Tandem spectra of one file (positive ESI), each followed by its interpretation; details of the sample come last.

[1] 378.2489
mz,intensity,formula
59.0497,20,C3H7O+
102.0913,6,C5H12NO+
130.0863,11,C6H12NO2+
144.1018,100,C7H14NO2+
204.1231,12,
304.2118,7,
378.2488,20,C19H32N5O3+ precursor
ID: Ion formula probably C19H32N5O3+. A better scan would help confirm this. Estimated probability 0.66. Eluted at 2.7 min.

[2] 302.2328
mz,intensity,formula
72.0811,5,
86.0965,8,
112.0759,9,
116.0705,6,
256.1904,9,C14H26NO3+ loss of C2H6O
287.2096,16,
302.2326,100,C16H32NO4+ precursor
ID: Ion formula probably C16H32NO4+. This spectrum alone may not be enough to confirm it. Estimated probability 0.62. Eluted at 2.8 min.

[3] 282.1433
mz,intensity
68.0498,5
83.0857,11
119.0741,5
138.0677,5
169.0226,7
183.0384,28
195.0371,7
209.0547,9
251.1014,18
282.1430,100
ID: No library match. Formula: undetermined. Losses from the precursor: CH5N to 251.1014. By mass alone: 83.0857 C6H11+, 68.0498 C4H6N+. Eluted at 3.1 min.

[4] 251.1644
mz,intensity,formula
83.0492,5,C5H7O+ loss of C10H16O2
93.0698,5,C7H9+ loss of C8H14O3
95.0491,4,C6H7O+ loss of C9H16O2
111.0440,12,C6H7O2+ loss of C9H16O
121.1011,18,
149.0965,14,C10H13O+ loss of C5H10O2
156.9955,10,
167.1068,100,C10H15O2+ loss of C5H8O
195.0644,4,
251.1621,11,C15H23O3+ precursor
ID: C15H23O3+; most likely C15H22O3 as [M+H]+. No structure assigned. Estimated probability 0.82. Eluted at 3.4 min.

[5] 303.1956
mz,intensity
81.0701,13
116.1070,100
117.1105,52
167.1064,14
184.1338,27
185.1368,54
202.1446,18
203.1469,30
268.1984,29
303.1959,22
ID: Ion formula probably C19H27O3+. Some main peaks are unassigned, so the spectrum may be mixed. Eluted at 3.5 min.

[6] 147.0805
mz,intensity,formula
91.0543,55,C7H7+ loss of C3H4O
93.0700,3,C7H9+ loss of C3H2O
105.0701,20,C8H9+ loss of C2H2O
117.0701,7,C9H9+ loss of CH2O
119.0856,35,C9H11+ loss of CO
123.9645,8,
124.0151,57,
129.0700,21,C10H9+ loss of H2O
142.0256,10,
147.0806,100,C10H11O+ precursor
ID: The ion is C10H11O+. Estimated probability 1.00. Eluted at 3.5 min.

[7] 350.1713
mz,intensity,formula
72.0811,22,C4H10N+
97.0762,18,C5H9N2+
114.1026,38,C5H12N3+
121.0284,100,C7H5O2+
132.1131,24,C5H14N3O+
230.1491,4,C10H20N3O3+ loss of C7H4O2
350.1703,96,C17H24N3O5+ precursor
ID: C17H24N3O5+; most likely C17H23N3O5 as [M+H]+. No structure assigned. Estimated probability 0.87. Eluted at 3.7 min.

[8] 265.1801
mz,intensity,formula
67.0545,15,C5H7+ loss of C11H18O3
93.0699,16,C7H9+ loss of C9H16O3
123.0805,21,C8H11O+ loss of C8H14O2
145.1012,15,C11H13+ loss of C5H12O3
191.0703,100,
229.1218,21,
247.1327,44,
247.1683,15,
247.1901,33,
265.1787,27,C16H25O3+ precursor
ID: The ion is C16H25O3+. A better scan would help confirm this. Estimated probability 0.98. Eluted at 3.7 min.

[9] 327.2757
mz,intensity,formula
91.0545,6,C7H7+
95.0491,7,C6H7O+
152.1433,14,C10H18N+ loss of C7H17N3O2
170.1539,11,C10H20NO+ loss of C7H15N3O
212.1763,7,C11H22N3O+ loss of C6H13NO
222.1856,6,C14H24NO+ loss of C3H11N3O
239.2105,9,
240.1954,23,C14H26NO2+ loss of C3H9N3
282.2169,10,C15H28N3O2+ loss of C2H7N
327.2757,100,C17H35N4O2+ precursor
ID: C17H35N4O2+; most likely C17H34N4O2 as [M+H]+. No structure assigned. A better scan would help confirm this. Estimated probability 0.76. Eluted at 3.7 min.

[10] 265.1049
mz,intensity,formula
93.0700,6,C7H9+ loss of C5H9NaO5
95.0853,6,C7H11+ loss of C5H7NaO5
105.0697,5,C8H9+ loss of C4H9NaO5
121.1012,6,
123.0804,12,C8H11O+ loss of C4H7NaO4
131.0856,6,C10H11+ loss of C2H7NaO5
137.0957,5,C9H13O+ loss of C3H5NaO4
163.1121,5,C11H15O+ loss of CH3NaO4
247.1695,9,
265.1048,100,C12H18NaO5+ precursor
ID: C12H18NaO5+; most likely C12H18O5 as [M+Na]+. No structure assigned. A better scan would help confirm this. Estimated probability 0.81. Eluted at 3.8 min.

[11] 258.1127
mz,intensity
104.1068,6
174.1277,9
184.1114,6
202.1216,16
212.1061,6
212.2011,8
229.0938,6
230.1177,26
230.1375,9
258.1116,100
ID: The ion is C15H16NO3+. Eluted at 3.8 min.

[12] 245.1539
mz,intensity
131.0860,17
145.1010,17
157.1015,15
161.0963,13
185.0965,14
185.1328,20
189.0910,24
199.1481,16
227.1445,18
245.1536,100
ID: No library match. Formula: undetermined. Losses from the precursor: H2O to 227.1445, CH2O2 to 199.1481, C4H8 to 189.0910, C2H4O2 to 185.1328. By mass alone: 157.1015 C12H13+, 145.1010 C11H13+, 131.0860 C10H11+. Eluted at 4.1 min.

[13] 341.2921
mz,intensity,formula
130.0862,5,C6H12NO2+
137.0602,7,C8H9O2+
152.1437,14,C10H18N+ loss of C8H19N3O2
153.1273,7,C10H17O+ loss of C8H20N4O
170.1544,18,C10H20NO+ loss of C8H17N3O
212.1757,9,C11H22N3O+ loss of C7H15NO
253.2275,11,C15H29N2O+ loss of C3H8N2O
254.2112,23,C15H28NO2+ loss of C3H9N3
296.2347,5,
341.2907,100,C18H37N4O2+ precursor
ID: Ion formula probably C18H37N4O2+. Estimated probability 0.80. Eluted at 4.1 min.

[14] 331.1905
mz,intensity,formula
79.0545,11,C6H7+
81.0701,18,C6H9+
93.0699,18,C7H9+
109.0652,15,C7H9O+
131.0856,16,C10H11+
149.0966,13,C10H13O+ loss of C10H14O3
161.0961,12,C11H13O+ loss of C9H14O3
273.1467,50,
313.1808,23,C20H25O3+ loss of H2O
331.1892,100,C20H27O4+ precursor
ID: The ion is C20H27O4+. Estimated probability 0.99. Eluted at 4.1 min.

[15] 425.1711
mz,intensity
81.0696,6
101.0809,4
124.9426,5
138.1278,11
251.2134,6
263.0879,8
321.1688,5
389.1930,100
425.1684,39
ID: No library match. Formula: undetermined. By mass alone: 138.1278 C9H16N+, 81.0696 C6H9+. Eluted at 4.1 min.

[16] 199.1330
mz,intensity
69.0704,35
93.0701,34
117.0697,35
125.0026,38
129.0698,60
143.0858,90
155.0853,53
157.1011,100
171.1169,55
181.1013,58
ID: Ion formula probably C11H19O3+. Eluted at 4.2 min.

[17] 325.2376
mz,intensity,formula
67.0545,76,C5H7+
81.0699,100,C6H9+
93.0700,71,C7H9+
95.0856,55,C7H11+
109.1013,55,C8H13+
121.1013,58,
135.1171,55,C10H15+ loss of C9H18O4
233.1912,55,
251.2001,46,C16H27O2+ loss of C3H6O2
325.2374,75,C19H33O4+ precursor
ID: Probably MG 16:3, C19H32O4, as [M+H]+. Estimated probability 0.81. Eluted at 4.2 min.

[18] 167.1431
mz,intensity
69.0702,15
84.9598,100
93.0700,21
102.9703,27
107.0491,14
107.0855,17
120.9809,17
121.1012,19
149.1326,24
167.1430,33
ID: The ion is C11H19O+. Eluted at 4.3 min.

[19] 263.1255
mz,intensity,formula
81.0700,12,C6H9+ loss of C7H11NaO4
93.0699,14,C7H9+ loss of C6H11NaO4
129.0698,13,C10H9+ loss of C3H11NaO4
133.1012,15,C10H13+ loss of C3H7NaO4
149.0961,17,C10H13O+ loss of C3H7NaO3
157.1012,19,C12H13+ loss of CH7NaO4
161.0961,21,C11H13O+ loss of C2H7NaO3
199.1482,20,
245.1539,22,
263.1253,100,C13H20NaO4+ precursor
ID: The ion is C13H20NaO4+. Another ion of the same compound would help confirm this. Estimated probability 0.98. Eluted at 4.4 min.

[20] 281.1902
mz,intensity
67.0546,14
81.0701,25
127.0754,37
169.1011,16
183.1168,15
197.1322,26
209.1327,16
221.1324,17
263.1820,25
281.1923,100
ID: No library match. Formula: undetermined. By mass alone: 169.1011 C13H13+, 81.0701 C6H9+, 67.0546 C5H7+. Eluted at 4.5 min.

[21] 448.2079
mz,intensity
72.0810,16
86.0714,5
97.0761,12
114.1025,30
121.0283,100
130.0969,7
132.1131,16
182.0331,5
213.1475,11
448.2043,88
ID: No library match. Ranked ion formulas (unconfirmed): C22H30N3O7+ 0.73. The first would be C22H29N3O7 as [M+H]+. Assuming C22H30N3O7+: fragments: 132.1131 C5H14N3O+, 130.0969 C5H12N3O+, 121.0283 C7H5O2+, 114.1025 C5H12N3+, 97.0761 C5H9N2+, 86.0714 C3H8N3+, 72.0810 C4H10N+. Eluted at 4.5 min.

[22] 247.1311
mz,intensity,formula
119.0855,22,C9H11+ loss of C4H9NaO3
124.0869,100,
131.0855,20,C10H11+ loss of C3H9NaO3
133.1012,19,C10H13+ loss of C3H7NaO3
145.1012,26,C11H13+ loss of C2H7NaO3
187.1481,33,
201.1632,20,
211.1481,20,
229.1586,40,
247.1320,27,C13H20NaO3+ precursor
ID: Ion formula probably C13H20NaO3+. Another ion of the same compound would help confirm this. Estimated probability 0.57. Eluted at 4.6 min.

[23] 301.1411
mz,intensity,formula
67.0546,9,C5H7+
79.0545,10,C6H7+
81.0700,11,C6H9+
95.0852,9,C7H11+
119.0852,8,C9H11+ loss of C7H11NaO4
131.0856,17,C10H11+ loss of C6H11NaO4
145.1013,14,C11H13+ loss of C5H9NaO4
157.1018,9,C12H13+ loss of C4H9NaO4
243.1357,10,C14H20NaO2+ loss of C2H2O2
301.1411,100,C16H22NaO4+ precursor
ID: Ion formula probably C16H22NaO4+. Estimated probability 0.82. Eluted at 4.7 min.

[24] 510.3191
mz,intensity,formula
86.0966,12,C5H12N+
104.1069,21,C5H14NO+
184.0733,100,C5H15NO4P+
492.3092,4,C24H47NO7P+ loss of H2O
ID: A weak lead: LPC 16:1;O, C24H48NO8P, [M+H]+. Estimated probability 0.94. Eluted at 4.7 min.

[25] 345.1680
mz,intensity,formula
69.0339,38,C4H5O+
81.0701,12,C6H9+
107.0854,10,C8H11+
109.0647,12,C7H9O+
121.1010,10,
135.0802,14,C9H11O+
149.0962,23,C10H13O+ loss of C8H13NaO4
259.1309,17,C14H20NaO3+ loss of C4H6O2
285.1844,21,
345.1667,100,C18H26NaO5+ precursor
ID: Ion formula probably C18H26NaO5+. Another ion of the same compound would help confirm this. Estimated probability 0.60. Eluted at 4.7 min.

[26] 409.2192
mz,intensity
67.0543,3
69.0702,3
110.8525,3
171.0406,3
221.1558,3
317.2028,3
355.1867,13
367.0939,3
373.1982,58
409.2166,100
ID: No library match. Formula: undetermined. Losses from the precursor: 2 H2O to 373.1982, 3 H2O to 355.1867. By mass alone: 171.0406 C6H7N2O4+, 69.0702 C5H9+, 67.0543 C5H7+. Eluted at 4.7 min.

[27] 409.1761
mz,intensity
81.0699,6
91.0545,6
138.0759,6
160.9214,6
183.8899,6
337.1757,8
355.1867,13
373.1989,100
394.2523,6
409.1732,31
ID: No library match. Formula: undetermined. Losses from the precursor: HCl to 373.1989. By mass alone: 91.0545 C7H7+, 81.0699 C6H9+. Eluted at 4.8 min.

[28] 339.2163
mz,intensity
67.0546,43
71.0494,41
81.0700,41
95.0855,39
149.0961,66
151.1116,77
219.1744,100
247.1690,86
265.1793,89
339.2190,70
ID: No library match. Ranked ion formulas (unconfirmed): C19H31O5+ 0.88. Assuming C19H31O5+: fragment formulas: 265.1793 C16H25O3+, 247.1690 C16H23O2+, 219.1744 C15H23O+, 151.1116 C10H15O+, 149.0961 C10H13O+, 95.0855 C7H11+, 81.0700 C6H9+, 71.0494 C4H7O+, 67.0546 C5H7+. Eluted at 4.8 min.

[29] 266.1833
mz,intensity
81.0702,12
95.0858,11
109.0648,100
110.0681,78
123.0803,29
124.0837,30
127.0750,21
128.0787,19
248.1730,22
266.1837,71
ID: Ion formula probably C16H25O3+. What was isolated is the M+1 isotope of that ion. Estimated probability 0.83. Eluted at 4.9 min.

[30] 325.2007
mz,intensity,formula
57.0340,29,C3H5O+
67.0545,34,C5H7+
81.0700,74,C6H9+
85.1013,45,C6H13+
95.0855,59,C7H11+
113.0961,36,C7H13O+
121.1012,38,
141.1271,75,C9H17O+ loss of C9H12O4
155.1067,100,C9H15O2+ loss of C9H14O3
223.2057,42,C15H27O+ loss of C3H2O4
ID: Ion formula probably C18H29O5+. Estimated probability 0.78. Eluted at 5.0 min.

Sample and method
Source given for the study: environmental samples
MS platform: Q Exactive
Study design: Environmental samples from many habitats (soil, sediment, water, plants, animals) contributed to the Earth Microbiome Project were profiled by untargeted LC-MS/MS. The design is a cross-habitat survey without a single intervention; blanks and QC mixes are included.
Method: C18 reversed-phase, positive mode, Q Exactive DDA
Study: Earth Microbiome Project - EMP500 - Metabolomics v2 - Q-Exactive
